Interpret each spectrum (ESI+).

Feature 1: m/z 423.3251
[423.3245, 100] precursor, [184.8863, 5], [180.9897, 10], [177.1645, 5] C13H21+, [161.1321, 5], [135.1157, 5], [121.0991, 4], [119.0855, 6] C9H11+
Result: Ion C27H44NaO2+, likely [M+Na]+ of C27H44O2; structure open. Class: Steroids and steroid derivatives. This ion alone may not settle the call. RT 8.6 min.

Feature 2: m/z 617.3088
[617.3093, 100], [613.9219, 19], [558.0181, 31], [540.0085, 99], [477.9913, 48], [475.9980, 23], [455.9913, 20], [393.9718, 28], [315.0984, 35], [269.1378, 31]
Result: Tentative composition C28H51NaO11P+. Some main peaks are unassigned, so the spectrum may be mixed. RT 7.9 min.

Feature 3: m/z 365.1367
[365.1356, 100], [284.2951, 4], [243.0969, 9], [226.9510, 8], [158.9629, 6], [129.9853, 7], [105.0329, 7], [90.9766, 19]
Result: Tentative composition C20H22NaO5+. A better scan would help confirm this. RT 11.5 min.

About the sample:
Organism or sample type: Homo sapiens
MS platform: maXis
Study design: Pregnant participants took a probiotic supplement intended to promote a vaginal microbiome associated with lower risk of spontaneous preterm birth. Vaginal swabs, rectal swabs and urine were collected before and after supplementation and profiled by untargeted LC-MS/MS.
Material: rectal swab
Clinical group: pregnant
Treatment: before probiotic supplement
Method: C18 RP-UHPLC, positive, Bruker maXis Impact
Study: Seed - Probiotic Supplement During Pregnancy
